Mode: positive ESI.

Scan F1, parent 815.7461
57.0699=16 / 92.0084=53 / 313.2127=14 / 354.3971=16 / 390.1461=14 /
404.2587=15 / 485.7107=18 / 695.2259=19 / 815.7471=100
Best ion formula, uncertain: C51H100NaO5+. Another ion of the same compound would help confirm this. Retention time: 27.4 min. CE 30.

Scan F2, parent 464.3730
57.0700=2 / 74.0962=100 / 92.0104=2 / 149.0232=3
Best ion formula, uncertain: C28H50NO4+. (p = 0.78). Retention time: 27.4 min. CE 30.

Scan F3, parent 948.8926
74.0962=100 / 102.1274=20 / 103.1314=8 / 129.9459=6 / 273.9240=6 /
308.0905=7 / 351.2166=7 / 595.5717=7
Best ion formula, uncertain: C60H118NO6+. A better scan would help confirm this. (p = 0.83). Retention time: 27.4 min. CE 30.

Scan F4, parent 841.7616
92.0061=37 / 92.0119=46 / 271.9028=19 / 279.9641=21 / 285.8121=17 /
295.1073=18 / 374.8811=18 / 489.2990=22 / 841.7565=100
Best ion formula, uncertain: C53H102NaO5+. Another ion of the same compound would help confirm this. Much of the strong signal is not assigned to this ion. Retention time: 27.4 min. CE 30.

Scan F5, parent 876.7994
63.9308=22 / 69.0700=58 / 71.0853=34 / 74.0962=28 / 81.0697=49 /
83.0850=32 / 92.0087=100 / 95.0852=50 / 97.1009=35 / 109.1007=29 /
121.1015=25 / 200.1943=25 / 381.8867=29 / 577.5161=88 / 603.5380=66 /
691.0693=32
Assigned ions: 577.5161 C37H69O4+, 95.0852 C7H11+, 69.0700 C5H9+. The ion is C55H106NO6+. Class: Glycerolipids. (p = 0.97). Retention time: 27.4 min. CE 30.

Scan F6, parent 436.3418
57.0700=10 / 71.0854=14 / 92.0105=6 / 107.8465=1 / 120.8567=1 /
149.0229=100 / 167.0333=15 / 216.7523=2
Peaks explained: 167.0333 C8H7O4+, 149.0229 C8H5O3+, 71.0854 C5H11+, 57.0700 C4H9+. C26H46NO4+; most likely C26H42O4 as [M+NH4]+. No structure assigned. Class: Benzene and substituted derivatives. (p = 0.93). Retention time: 27.5 min. CE 30.
Ranked candidates for C26H42O4 [M+NH4]+: 11% Dinonyl phthalate, CCCCCCCCCOC(=O)c1ccccc1C(=O)OCCCCCCCCC; 5% Octyl decyl phthalate, CCCCCCCCCCOC(=O)c1ccccc1C(=O)OCCCCCCCC; 4% 1-O-heptyl 2-O-undecyl benzene-1,2-dicarboxylate, CCCCCCCCCCCOC(=O)c1ccccc1C(=O)OCCCCCCC; 3% bis(2-ethylheptyl) benzene-1,2-dicarboxylate, CCCCCC(CC)COC(=O)c1ccccc1C(=O)OCC(CC)CCCCC; 77% none of these

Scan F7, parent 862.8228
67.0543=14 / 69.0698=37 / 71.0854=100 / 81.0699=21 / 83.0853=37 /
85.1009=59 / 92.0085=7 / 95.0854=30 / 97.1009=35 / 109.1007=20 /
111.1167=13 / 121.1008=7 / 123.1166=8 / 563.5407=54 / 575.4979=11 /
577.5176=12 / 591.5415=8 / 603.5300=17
Fragments: 85.1009 C6H13+, 83.0853 C6H11+, 71.0854 C5H11+, 69.0698 C5H9+. Best ion formula, uncertain: C55H108NO5+. Retention time: 27.5 min. CE 30.

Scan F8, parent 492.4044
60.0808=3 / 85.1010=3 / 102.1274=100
Best ion formula, uncertain: C30H54NO4+. (p = 0.81). Retention time: 27.5 min. CE 30.

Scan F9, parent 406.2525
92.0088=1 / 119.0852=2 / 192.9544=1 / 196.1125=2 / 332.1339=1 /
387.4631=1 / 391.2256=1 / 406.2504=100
The ion is C30H32N+. A better scan would help confirm this. Retention time: 27.5 min. CE 30.

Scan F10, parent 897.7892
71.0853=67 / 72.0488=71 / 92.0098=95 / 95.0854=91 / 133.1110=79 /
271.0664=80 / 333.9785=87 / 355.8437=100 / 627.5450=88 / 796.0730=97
The ion is C56H106NaO6+. A better scan would help confirm this. Much of the strong signal is not assigned to this ion. Retention time: 27.5 min. CE 30.

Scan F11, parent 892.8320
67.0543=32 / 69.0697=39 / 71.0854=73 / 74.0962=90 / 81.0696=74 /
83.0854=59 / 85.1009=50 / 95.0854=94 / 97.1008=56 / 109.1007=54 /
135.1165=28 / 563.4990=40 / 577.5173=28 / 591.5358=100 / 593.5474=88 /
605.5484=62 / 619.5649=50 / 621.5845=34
Fragments: 593.5474 C38H73O4+, 95.0854 C7H11+, 81.0696 C6H9+, 71.0854 C5H11+. The ion is C56H110NO6+. Class: Glycerolipids. (p = 0.99). Retention time: 27.5 min. CE 30.

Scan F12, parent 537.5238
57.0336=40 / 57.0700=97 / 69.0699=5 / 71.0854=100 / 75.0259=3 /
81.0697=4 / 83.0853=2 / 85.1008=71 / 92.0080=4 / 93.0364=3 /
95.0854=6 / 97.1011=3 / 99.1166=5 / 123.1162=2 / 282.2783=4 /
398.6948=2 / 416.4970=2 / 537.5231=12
Peaks explained: 71.0854 C5H11+, 57.0700 C4H9+. Best ion formula, uncertain: C35H69O3+. (p = 0.60). Retention time: 27.5 min. CE 30.

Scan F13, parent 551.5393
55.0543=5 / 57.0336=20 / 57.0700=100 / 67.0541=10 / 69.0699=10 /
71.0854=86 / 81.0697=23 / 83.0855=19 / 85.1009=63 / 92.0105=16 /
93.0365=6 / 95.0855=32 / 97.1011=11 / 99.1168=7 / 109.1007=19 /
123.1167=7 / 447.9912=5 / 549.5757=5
Formula candidates: C36H71O3+ 0.90. If right, neutral C36H70O3, [M+H]+. Assuming C36H71O3+: assigned ions: 85.1009 C6H13+, 71.0854 C5H11+, 57.0700 C4H9+. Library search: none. Retention time: 27.5 min. CE 30.

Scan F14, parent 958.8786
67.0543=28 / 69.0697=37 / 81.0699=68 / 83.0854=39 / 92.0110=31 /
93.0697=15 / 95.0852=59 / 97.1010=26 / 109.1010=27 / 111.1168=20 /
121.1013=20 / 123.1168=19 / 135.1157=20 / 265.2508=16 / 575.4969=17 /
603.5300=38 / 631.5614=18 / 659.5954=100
Peaks explained: 659.5954 C43H79O4+, 95.0852 C7H11+, 81.0699 C6H9+. Best ion formula, uncertain: C61H116NO6+. Retention time: 27.5 min. CE 30.

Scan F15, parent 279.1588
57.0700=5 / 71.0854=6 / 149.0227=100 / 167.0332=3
Assigned ions: 149.0227 C8H5O3+, 71.0854 C5H11+, 57.0700 C4H9+. Tentatively MEHP, CCCCC(CC)COC(=O)c1ccccc1C(=O)O (C16H22O4, [M+H]+). Class: Benzene and substituted derivatives. (p = 0.66). Retention time: 27.5 min. CE 30.
Ranked candidates for C16H22O4 [M+H]+: 66% MEHP, CCCCC(CC)COC(=O)c1ccccc1C(=O)O; 4% Octyl hydrogen phthalate, CCCCCCCCOC(=O)c1ccccc1C(=O)O; 30% none of these

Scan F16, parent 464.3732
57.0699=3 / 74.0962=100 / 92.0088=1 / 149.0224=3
Best ion formula, uncertain: C28H50NO4+. (p = 0.78). Retention time: 27.5 min. CE 30.

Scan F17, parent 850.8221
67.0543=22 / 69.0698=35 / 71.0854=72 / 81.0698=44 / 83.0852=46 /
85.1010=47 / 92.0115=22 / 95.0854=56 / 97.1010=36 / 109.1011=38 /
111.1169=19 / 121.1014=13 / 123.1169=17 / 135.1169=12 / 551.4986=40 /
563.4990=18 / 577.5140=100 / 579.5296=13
Fragments: 95.0854 C7H11+, 71.0854 C5H11+. Best ion formula, uncertain: C54H108NO5+. (p = 0.89). Retention time: 27.5 min. CE 30.

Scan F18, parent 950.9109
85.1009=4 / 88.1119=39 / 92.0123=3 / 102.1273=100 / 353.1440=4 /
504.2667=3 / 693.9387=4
Best ion formula, uncertain: C60H120NO6+. A better scan would help confirm this. (p = 0.72). Retention time: 27.5 min. CE 30.

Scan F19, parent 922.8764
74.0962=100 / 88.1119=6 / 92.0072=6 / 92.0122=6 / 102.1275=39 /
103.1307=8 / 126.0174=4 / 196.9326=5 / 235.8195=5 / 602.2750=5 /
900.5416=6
Fragments with one fitting formula: 102.1275 C6H16N+, 88.1119 C5H14N+, 74.0962 C4H12N+. No confident formula. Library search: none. Retention time: 27.5 min. CE 30.

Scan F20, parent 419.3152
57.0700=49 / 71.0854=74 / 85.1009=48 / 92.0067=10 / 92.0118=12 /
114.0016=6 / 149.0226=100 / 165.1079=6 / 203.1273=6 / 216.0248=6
C26H43O4+; most likely C26H42O4 as [M+H]+. No structure assigned. Class: Benzene and substituted derivatives. (p = 0.97). Retention time: 27.5 min. CE 30.
Ranked candidates for C26H42O4 [M+H]+: 30% Diisononyl phthalate, CC(C)CCCCCCOC(=O)c1ccccc1C(=O)OCCCCCCC(C)C; 5% Bis(3,5,5-trimethylhexyl) phthalate, CC(CCOC(=O)c1ccccc1C(=O)OCCC(C)CC(C)(C)C)CC(C)(C)C; 3% bis(2,4-dimethylheptyl) benzene-1,2-dicarboxylate, CCCC(C)CC(C)COC(=O)c1ccccc1C(=O)OCC(C)CC(C)CCC; 62% none of these

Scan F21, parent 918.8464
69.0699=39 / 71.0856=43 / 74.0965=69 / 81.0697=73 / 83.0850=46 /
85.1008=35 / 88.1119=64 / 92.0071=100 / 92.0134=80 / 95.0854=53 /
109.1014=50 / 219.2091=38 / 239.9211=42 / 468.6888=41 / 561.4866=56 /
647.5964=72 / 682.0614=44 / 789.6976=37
Main product ions: 647.5964 C42H79O4+, 561.4866 C36H65O4+, 81.0697 C6H9+. Best ion formula, uncertain: C58H112NO6+. Class: Glycerolipids. (p = 0.77). Retention time: 27.6 min. CE 30.

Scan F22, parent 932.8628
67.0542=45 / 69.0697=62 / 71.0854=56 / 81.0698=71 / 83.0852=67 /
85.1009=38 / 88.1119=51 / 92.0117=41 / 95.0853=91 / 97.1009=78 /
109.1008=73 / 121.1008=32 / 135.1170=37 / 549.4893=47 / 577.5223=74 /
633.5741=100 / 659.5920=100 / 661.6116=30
Peaks explained: 97.1009 C7H13+, 95.0853 C7H11+. The ion is C59H114NO6+. Class: Glycerolipids. (p = 1.00). Retention time: 27.6 min. CE 30.

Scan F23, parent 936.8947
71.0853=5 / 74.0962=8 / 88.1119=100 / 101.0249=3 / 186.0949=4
Best ion formula, uncertain: C59H118NO6+. Class: Glycerolipids. (p = 0.83). Retention time: 27.6 min. CE 30.

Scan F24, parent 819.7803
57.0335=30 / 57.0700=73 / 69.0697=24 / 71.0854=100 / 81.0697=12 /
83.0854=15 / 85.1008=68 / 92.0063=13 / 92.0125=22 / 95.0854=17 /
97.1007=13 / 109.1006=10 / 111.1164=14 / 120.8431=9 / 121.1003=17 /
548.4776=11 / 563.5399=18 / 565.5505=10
Main product ions: 85.1008 C6H13+, 71.0854 C5H11+, 57.0700 C4H9+. C53H103O5+; most likely C53H102O5 as [M+H]+. No structure assigned. (p = 0.78). Retention time: 27.6 min. CE 30.

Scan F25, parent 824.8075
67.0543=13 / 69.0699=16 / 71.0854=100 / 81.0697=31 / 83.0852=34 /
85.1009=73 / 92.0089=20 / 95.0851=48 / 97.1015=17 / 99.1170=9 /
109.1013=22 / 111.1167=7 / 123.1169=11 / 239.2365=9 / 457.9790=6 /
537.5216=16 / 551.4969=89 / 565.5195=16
Peaks explained: 95.0851 C7H11+, 85.1009 C6H13+, 83.0852 C6H11+, 71.0854 C5H11+. Best ion formula, uncertain: C52H106NO5+. Retention time: 27.6 min. CE 30.

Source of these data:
Sample origin: Mus musculus
Acquired on: Thermo Q Exactive Orbitrap
Run details: material: differentiated adipocytes (cultured cells); treatment: branched-chain fatty acid mix (iso-FA 16:0, iso-FA 17:0, anteiso-FA 17:0); strain: 3T3-L1; genotype: wild type; time: 96 h; dose: 100 uM
Dataset: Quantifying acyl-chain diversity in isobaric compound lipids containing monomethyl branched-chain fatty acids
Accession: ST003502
